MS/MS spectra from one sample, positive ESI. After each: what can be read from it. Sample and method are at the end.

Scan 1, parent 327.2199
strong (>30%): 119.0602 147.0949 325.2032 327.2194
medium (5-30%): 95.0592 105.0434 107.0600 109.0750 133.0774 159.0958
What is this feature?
Small ions: 119.0602 C7H7N2+, 107.0600 C6H7N2+. Retention 471 s.

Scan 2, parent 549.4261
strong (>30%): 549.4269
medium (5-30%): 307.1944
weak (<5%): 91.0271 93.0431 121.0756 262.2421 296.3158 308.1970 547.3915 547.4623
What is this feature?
Unknown. Retention 651 s.

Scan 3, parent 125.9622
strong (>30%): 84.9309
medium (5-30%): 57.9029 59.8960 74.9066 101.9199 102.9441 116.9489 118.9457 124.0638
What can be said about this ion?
Likely inorganic or metal-containing ion. Retention 740 s.

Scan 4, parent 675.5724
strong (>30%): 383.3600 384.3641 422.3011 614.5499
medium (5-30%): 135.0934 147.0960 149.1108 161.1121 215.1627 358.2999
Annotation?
Not annotated. Retention 717 s.

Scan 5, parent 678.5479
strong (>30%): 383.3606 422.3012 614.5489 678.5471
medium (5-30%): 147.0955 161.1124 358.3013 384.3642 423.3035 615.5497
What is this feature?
Unknown. Retention 717 s.

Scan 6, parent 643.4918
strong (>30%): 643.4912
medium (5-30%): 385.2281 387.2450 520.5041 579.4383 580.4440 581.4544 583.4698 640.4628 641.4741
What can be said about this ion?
Best ion formula, uncertain: C38H68NaO6+. This scan alone may not settle the call. Retention 613 s.

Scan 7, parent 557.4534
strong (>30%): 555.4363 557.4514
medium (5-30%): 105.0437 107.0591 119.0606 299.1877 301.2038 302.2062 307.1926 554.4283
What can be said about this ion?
Small ions: 119.0606 C7H7N2+. Retention 607 s.

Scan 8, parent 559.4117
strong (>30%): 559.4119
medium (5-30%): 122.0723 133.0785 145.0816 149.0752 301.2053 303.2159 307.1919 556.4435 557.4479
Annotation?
Unassigned. Retention 616 s.

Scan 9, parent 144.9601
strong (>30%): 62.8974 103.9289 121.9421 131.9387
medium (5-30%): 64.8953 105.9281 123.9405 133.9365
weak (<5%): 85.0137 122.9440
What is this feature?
Likely inorganic or metal-containing ion. Retention 731 s.

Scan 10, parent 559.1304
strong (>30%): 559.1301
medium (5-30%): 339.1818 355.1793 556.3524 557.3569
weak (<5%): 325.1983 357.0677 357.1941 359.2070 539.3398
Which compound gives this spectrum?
No confident match or formula. Retention 468 s.

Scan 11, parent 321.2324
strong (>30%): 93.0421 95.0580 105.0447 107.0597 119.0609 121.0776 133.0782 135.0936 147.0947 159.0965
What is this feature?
Small ions: 119.0609 C7H7N2+, 105.0447 C6H5N2+. Retention 750 s.

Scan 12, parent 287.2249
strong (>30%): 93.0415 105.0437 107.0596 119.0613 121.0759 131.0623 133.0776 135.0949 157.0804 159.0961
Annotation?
Unknown. Retention 527 s.

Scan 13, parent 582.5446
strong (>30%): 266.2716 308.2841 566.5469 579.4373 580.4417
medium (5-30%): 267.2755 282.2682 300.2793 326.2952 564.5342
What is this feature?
Best ion formula, uncertain: C36H72NO4+. This scan alone may not settle the call. Some main peaks are unassigned, so the spectrum may be mixed. Retention 649 s.

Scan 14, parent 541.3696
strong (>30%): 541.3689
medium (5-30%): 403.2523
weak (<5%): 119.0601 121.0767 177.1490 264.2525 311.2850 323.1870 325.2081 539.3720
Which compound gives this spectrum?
Small ions: 119.0601 C7H7N2+. Retention 484 s.

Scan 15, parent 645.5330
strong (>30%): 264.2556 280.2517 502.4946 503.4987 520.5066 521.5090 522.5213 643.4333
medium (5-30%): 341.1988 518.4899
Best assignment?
Tentative formulas, best first: C38H69N4O4+ (score 0.15, explains 69%). Retention 464 s.

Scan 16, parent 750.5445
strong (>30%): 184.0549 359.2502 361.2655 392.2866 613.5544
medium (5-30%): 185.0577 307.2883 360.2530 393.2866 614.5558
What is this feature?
Not annotated. Retention 530 s.

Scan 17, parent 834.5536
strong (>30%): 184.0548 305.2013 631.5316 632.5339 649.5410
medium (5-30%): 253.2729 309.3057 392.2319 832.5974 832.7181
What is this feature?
No annotation. Retention 508 s.

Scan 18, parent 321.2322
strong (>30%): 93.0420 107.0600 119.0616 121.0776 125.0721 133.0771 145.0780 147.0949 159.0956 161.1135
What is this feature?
Small ions: 107.0600 C6H7N2+. Retention 502 s.

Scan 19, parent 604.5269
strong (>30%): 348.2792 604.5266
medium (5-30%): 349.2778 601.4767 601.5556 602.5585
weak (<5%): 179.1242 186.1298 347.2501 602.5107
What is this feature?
Best ion formula, uncertain: C36H71NNaO4+. This ion alone may not settle the call. Retention 648 s.

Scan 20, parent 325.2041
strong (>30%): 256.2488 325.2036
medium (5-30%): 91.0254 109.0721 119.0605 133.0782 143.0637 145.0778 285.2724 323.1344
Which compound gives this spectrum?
Small ions: 119.0605 C7H7N2+. Retention 508 s.

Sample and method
Organism or sample type: Sarcophyton glaucum
Mass spectrometer: maXis
Sample metadata: extract: dichloromethane-methanol (1:1); method: C18 reverse phase, ESI positive, maXis; latitude and longitude as deposited: 7.83 N, 134.52 E; material: soft coral crude extract; strain: S. glaucum clade F
Project: Sarcophyton coral samples from Palau
Accession: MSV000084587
